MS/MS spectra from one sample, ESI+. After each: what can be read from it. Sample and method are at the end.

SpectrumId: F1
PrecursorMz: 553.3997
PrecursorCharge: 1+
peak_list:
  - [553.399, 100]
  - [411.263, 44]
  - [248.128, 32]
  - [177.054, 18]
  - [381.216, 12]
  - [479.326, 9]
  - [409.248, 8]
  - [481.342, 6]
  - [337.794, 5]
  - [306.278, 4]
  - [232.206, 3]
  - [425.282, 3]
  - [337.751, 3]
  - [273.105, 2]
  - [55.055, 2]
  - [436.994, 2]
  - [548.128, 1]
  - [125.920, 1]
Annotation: Best ion formula, uncertain: C34H53N2O4+. Observed at 7.2 min.
Assigned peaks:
- 553.399: precursor
- 481.342: C30H45N2O3+
- 479.326: C30H43N2O3+
- 425.282: C31H37O+
- 411.263: C25H35N2O3+
- 409.248: C25H33N2O3+
- 381.216: C23H29N2O3+
- 306.278: C20H36NO+
- 248.128: C14H18NO3+
- 232.206: C16H26N+

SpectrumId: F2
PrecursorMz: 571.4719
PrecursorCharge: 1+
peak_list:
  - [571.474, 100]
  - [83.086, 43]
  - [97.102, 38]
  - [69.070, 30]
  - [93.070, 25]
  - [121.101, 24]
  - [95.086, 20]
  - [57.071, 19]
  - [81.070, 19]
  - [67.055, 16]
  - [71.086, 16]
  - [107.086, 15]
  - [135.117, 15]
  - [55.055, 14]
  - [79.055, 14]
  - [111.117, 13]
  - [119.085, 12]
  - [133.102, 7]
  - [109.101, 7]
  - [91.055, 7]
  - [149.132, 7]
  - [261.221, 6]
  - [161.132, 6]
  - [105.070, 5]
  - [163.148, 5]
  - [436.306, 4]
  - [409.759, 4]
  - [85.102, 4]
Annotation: Best ion formula, uncertain: C37H63O4+. Observed at 7.2 min.
Assigned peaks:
- 571.474: precursor
- 261.221: C18H29O+
- 163.148: C12H19+
- 161.132: C12H17+
- 149.132: C11H17+
- 135.117: C10H15+
- 133.102: C10H13+
- 121.101: C9H13+
- 119.085: C9H11+
- 111.117: C8H15+
- 109.101: C8H13+
- 107.086: C8H11+
- 105.070: C8H9+
- 97.102: C7H13+
- 95.086: C7H11+
- 93.070: C7H9+
- 91.055: C7H7+
- 85.102: C6H13+
- 83.086: C6H11+
- 81.070: C6H9+
- 79.055: C6H7+
- 71.086: C5H11+
- 69.070: C5H9+
- 67.055: C5H7+
- 57.071: C4H9+
- 55.055: C4H7+

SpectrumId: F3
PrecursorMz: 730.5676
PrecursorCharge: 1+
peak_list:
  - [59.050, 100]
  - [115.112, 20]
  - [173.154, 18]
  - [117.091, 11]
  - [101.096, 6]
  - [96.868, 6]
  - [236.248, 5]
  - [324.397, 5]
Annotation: C37H80NO12+; most likely C37H76O12 as [M+NH4]+. No structure assigned. Class: Organooxygen compounds. Observed at 7.2 min.
Assigned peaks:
- 173.154: C10H21O2+
- 117.091: C6H13O2+
- 115.112: C7H15O+
- 101.096: C6H13O+
- 59.050: C3H7O+
Possible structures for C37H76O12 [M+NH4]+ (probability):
- CCCCOCC(C)OCC(C)OCC(C)OCC(C)OCC(C)OCC(C)OCC(C)OCC(C)OCC(C)OCC(C)OCC(C)O 0.24
- CCCCOC(C)COC(C)COC(C)COC(C)COC(C)COC(C)COC(C)COC(C)COC(C)COC(C)COC(C)CO 0.20
- CCCCOCCCOCCCOCCCOCCCOCCCOCCCOCCCOCCCOCCCOCCCOCCCO 0.03
- something else 0.53

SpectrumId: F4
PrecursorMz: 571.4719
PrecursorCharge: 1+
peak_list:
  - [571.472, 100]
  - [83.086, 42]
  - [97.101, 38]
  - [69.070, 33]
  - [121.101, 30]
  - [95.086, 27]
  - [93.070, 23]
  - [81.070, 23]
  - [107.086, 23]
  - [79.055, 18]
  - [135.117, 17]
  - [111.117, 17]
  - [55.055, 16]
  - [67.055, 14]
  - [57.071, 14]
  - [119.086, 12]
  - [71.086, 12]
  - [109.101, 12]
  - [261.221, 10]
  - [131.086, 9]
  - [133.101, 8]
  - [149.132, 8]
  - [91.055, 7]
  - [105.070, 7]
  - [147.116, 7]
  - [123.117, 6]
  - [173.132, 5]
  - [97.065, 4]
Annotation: Best ion formula, uncertain: C37H63O4+. Observed at 7.2 min.
Assigned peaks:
- 571.472: precursor
- 261.221: C18H29O+
- 173.132: C13H17+
- 149.132: C11H17+
- 147.116: C11H15+
- 135.117: C10H15+
- 133.101: C10H13+
- 131.086: C10H11+
- 123.117: C9H15+
- 121.101: C9H13+
- 119.086: C9H11+
- 111.117: C8H15+
- 109.101: C8H13+
- 107.086: C8H11+
- 105.070: C8H9+
- 97.101: C7H13+
- 97.065: C6H9O+
- 95.086: C7H11+
- 93.070: C7H9+
- 91.055: C7H7+
- 83.086: C6H11+
- 81.070: C6H9+
- 79.055: C6H7+
- 71.086: C5H11+
- 69.070: C5H9+
- 67.055: C5H7+
- 57.071: C4H9+
- 55.055: C4H7+

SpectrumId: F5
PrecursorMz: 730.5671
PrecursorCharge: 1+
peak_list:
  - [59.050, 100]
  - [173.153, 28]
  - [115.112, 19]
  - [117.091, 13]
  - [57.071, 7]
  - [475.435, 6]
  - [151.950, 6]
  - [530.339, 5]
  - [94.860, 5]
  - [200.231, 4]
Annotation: C37H80NO12+; most likely C37H76O12 as [M+NH4]+. No structure assigned. Class: Organooxygen compounds. Observed at 7.3 min.
Assigned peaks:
- 475.435: C28H59O5+
- 173.153: C10H21O2+
- 117.091: C6H13O2+
- 115.112: C7H15O+
- 59.050: C3H7O+
- 57.071: C4H9+
Possible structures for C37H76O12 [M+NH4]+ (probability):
- CCCCOCC(C)OCC(C)OCC(C)OCC(C)OCC(C)OCC(C)OCC(C)OCC(C)OCC(C)OCC(C)OCC(C)O 0.24
- CCCCOC(C)COC(C)COC(C)COC(C)COC(C)COC(C)COC(C)COC(C)COC(C)COC(C)COC(C)CO 0.20
- CCCCOCCCOCCCOCCCOCCCOCCCOCCCOCCCOCCCOCCCOCCCOCCCO 0.03
- something else 0.53

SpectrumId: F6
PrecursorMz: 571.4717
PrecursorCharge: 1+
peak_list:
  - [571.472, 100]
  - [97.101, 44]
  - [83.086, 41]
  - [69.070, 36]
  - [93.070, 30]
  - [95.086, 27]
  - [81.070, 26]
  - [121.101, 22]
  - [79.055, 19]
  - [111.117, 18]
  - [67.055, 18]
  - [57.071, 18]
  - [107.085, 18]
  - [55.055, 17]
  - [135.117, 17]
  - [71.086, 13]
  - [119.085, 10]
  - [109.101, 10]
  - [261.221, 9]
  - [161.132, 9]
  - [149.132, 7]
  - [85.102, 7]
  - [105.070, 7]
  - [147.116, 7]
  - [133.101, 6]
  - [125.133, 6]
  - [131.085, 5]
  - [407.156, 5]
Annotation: Best ion formula, uncertain: C37H63O4+. Observed at 7.3 min.
Assigned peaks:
- 571.472: precursor
- 261.221: C18H29O+
- 161.132: C12H17+
- 149.132: C11H17+
- 147.116: C11H15+
- 135.117: C10H15+
- 133.101: C10H13+
- 131.085: C10H11+
- 125.133: C9H17+
- 121.101: C9H13+
- 119.085: C9H11+
- 111.117: C8H15+
- 109.101: C8H13+
- 107.085: C8H11+
- 105.070: C8H9+
- 97.101: C7H13+
- 95.086: C7H11+
- 93.070: C7H9+
- 85.102: C6H13+
- 83.086: C6H11+
- 81.070: C6H9+
- 79.055: C6H7+
- 71.086: C5H11+
- 69.070: C5H9+
- 67.055: C5H7+
- 57.071: C4H9+
- 55.055: C4H7+

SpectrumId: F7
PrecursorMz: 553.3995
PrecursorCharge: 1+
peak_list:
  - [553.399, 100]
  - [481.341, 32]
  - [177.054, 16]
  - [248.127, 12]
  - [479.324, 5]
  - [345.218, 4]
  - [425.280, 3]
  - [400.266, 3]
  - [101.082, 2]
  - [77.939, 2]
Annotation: Formula candidates: C34H53N2O4+ (score 0.73, explains 71%). The first would be C34H52N2O4 as [M+H]+. If C34H53N2O4+: peaks explained: 481.341 C30H45N2O3+, 425.280 C26H37N2O3+, 345.218 C20H29N2O3+, 248.127 C14H18NO3+. Observed at 7.3 min.

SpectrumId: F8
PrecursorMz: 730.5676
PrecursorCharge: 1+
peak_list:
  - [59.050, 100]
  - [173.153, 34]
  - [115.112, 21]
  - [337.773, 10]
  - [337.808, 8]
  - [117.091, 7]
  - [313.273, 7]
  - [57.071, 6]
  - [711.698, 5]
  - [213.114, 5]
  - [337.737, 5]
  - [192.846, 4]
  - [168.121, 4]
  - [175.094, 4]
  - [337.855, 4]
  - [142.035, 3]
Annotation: C37H80NO12+; most likely C37H76O12 as [M+NH4]+. No structure assigned. Class: Organooxygen compounds. Observed at 7.3 min.
Assigned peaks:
- 313.273: C19H37O3+
- 173.153: C10H21O2+
- 117.091: C6H13O2+
- 115.112: C7H15O+
- 59.050: C3H7O+
- 57.071: C4H9+
Possible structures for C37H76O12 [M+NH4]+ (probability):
- CCCCOCC(C)OCC(C)OCC(C)OCC(C)OCC(C)OCC(C)OCC(C)OCC(C)OCC(C)OCC(C)OCC(C)O 0.23
- CCCCOC(C)COC(C)COC(C)COC(C)COC(C)COC(C)COC(C)COC(C)COC(C)COC(C)COC(C)CO 0.20
- CCCCOCCCOCCCOCCCOCCCOCCCOCCCOCCCOCCCOCCCOCCCOCCCO 0.03
- something else 0.54

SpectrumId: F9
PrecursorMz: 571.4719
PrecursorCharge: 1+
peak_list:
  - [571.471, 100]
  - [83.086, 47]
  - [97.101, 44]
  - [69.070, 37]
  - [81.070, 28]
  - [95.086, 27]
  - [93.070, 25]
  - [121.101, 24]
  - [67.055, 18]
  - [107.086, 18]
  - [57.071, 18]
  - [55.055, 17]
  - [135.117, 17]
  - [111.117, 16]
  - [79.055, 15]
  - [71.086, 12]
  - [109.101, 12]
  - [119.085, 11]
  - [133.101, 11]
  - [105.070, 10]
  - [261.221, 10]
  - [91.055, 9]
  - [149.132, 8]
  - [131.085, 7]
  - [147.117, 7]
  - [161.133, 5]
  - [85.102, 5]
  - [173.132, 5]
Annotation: Best ion formula, uncertain: C37H63O4+. Observed at 7.3 min.
Assigned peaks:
- 571.471: precursor
- 261.221: C18H29O+
- 173.132: C13H17+
- 161.133: C12H17+
- 149.132: C11H17+
- 147.117: C11H15+
- 135.117: C10H15+
- 133.101: C10H13+
- 131.085: C10H11+
- 121.101: C9H13+
- 119.085: C9H11+
- 111.117: C8H15+
- 109.101: C8H13+
- 107.086: C8H11+
- 105.070: C8H9+
- 97.101: C7H13+
- 95.086: C7H11+
- 93.070: C7H9+
- 91.055: C7H7+
- 85.102: C6H13+
- 83.086: C6H11+
- 81.070: C6H9+
- 79.055: C6H7+
- 71.086: C5H11+
- 69.070: C5H9+
- 67.055: C5H7+
- 57.071: C4H9+
- 55.055: C4H7+

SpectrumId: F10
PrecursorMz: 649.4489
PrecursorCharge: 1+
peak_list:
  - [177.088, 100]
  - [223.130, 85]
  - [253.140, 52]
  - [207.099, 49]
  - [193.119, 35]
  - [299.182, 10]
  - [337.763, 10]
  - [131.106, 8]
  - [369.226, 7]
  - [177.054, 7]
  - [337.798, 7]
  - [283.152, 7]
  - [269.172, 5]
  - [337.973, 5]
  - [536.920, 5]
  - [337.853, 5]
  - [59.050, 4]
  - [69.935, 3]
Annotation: Formula candidates: C32H66NaO11+ (score 0.54, explains 74%). The first would be C32H66O11 as [M+Na]+. If C32H66NaO11+: main product ions: 299.182 C14H28NaO5+, 269.172 C13H26NaO4+, 131.106 C7H15O2+, 59.050 C3H7O+. Observed at 7.3 min.

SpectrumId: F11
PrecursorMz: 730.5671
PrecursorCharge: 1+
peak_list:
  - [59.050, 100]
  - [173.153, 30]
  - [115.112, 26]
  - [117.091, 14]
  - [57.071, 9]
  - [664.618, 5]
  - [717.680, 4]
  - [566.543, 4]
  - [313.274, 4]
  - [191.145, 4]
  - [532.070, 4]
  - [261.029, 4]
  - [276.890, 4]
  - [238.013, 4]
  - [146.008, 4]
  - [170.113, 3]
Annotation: C37H80NO12+; most likely C37H76O12 as [M+NH4]+. No structure assigned. Class: Organooxygen compounds. Observed at 7.3 min.
Assigned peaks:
- 313.274: C19H37O3+
- 173.153: C10H21O2+
- 117.091: C6H13O2+
- 115.112: C7H15O+
- 59.050: C3H7O+
- 57.071: C4H9+
Possible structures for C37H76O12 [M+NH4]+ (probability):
- CCCCOCC(C)OCC(C)OCC(C)OCC(C)OCC(C)OCC(C)OCC(C)OCC(C)OCC(C)OCC(C)OCC(C)O 0.24
- CCCCOC(C)COC(C)COC(C)COC(C)COC(C)COC(C)COC(C)COC(C)COC(C)COC(C)COC(C)CO 0.20
- CCCCOCCCOCCCOCCCOCCCOCCCOCCCOCCCOCCCOCCCOCCCOCCCO 0.03
- something else 0.53

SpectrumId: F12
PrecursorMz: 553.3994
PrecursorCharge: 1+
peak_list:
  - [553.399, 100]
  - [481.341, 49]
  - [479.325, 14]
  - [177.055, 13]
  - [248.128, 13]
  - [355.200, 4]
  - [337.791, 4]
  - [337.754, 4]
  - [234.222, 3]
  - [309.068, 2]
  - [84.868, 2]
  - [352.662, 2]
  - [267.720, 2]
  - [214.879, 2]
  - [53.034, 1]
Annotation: Formula candidates: C34H53N2O4+ (score 0.76, explains 65%). The first would be C34H52N2O4 as [M+H]+. If C34H53N2O4+: fragments: 481.341 C30H45N2O3+, 479.325 C30H43N2O3+, 355.200 C21H27N2O3+, 248.128 C14H18NO3+, 234.222 C16H28N+. Observed at 7.3 min.

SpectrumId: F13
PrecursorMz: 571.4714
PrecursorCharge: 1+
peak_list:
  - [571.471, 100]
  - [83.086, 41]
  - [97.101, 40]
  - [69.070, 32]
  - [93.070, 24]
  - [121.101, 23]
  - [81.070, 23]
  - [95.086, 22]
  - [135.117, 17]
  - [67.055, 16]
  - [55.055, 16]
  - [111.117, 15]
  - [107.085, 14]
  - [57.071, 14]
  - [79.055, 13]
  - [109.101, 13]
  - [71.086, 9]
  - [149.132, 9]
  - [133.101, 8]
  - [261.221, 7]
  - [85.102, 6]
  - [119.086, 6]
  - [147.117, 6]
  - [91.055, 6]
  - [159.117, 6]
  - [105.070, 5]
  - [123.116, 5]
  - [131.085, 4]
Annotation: Best ion formula, uncertain: C37H63O4+. Observed at 7.3 min.
Assigned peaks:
- 571.471: precursor
- 261.221: C18H29O+
- 159.117: C12H15+
- 149.132: C11H17+
- 147.117: C11H15+
- 135.117: C10H15+
- 133.101: C10H13+
- 131.085: C10H11+
- 123.116: C9H15+
- 121.101: C9H13+
- 119.086: C9H11+
- 111.117: C8H15+
- 109.101: C8H13+
- 107.085: C8H11+
- 105.070: C8H9+
- 97.101: C7H13+
- 95.086: C7H11+
- 93.070: C7H9+
- 91.055: C7H7+
- 85.102: C6H13+
- 83.086: C6H11+
- 81.070: C6H9+
- 79.055: C6H7+
- 71.086: C5H11+
- 69.070: C5H9+
- 67.055: C5H7+
- 57.071: C4H9+
- 55.055: C4H7+

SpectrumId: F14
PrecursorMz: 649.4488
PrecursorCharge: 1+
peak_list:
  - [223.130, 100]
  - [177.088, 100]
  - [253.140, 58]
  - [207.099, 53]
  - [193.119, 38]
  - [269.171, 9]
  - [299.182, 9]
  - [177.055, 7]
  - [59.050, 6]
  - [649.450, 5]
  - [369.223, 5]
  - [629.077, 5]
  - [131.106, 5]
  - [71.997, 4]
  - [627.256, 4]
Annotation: Formula candidates: C32H66NaO11+ (score 0.30, explains 86%). Observed at 7.3 min.

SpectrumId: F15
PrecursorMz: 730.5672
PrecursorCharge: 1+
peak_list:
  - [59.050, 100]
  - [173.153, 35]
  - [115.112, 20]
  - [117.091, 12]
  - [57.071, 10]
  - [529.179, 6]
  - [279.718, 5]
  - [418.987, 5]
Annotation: C37H80NO12+; most likely C37H76O12 as [M+NH4]+. No structure assigned. Class: Organooxygen compounds. Observed at 7.3 min.
Assigned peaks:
- 173.153: C10H21O2+
- 117.091: C6H13O2+
- 115.112: C7H15O+
- 59.050: C3H7O+
- 57.071: C4H9+
Possible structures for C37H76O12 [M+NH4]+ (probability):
- CCCCOCC(C)OCC(C)OCC(C)OCC(C)OCC(C)OCC(C)OCC(C)OCC(C)OCC(C)OCC(C)OCC(C)O 0.24
- CCCCOC(C)COC(C)COC(C)COC(C)COC(C)COC(C)COC(C)COC(C)COC(C)COC(C)COC(C)CO 0.20
- CCCCOCCCOCCCOCCCOCCCOCCCOCCCOCCCOCCCOCCCOCCCOCCCO 0.03
- something else 0.53

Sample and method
Sample origin: Nandina domestica
Acquired on: Orbitrap Fusion
Material: stem
Setting: botanical garden, adult live plants
Title: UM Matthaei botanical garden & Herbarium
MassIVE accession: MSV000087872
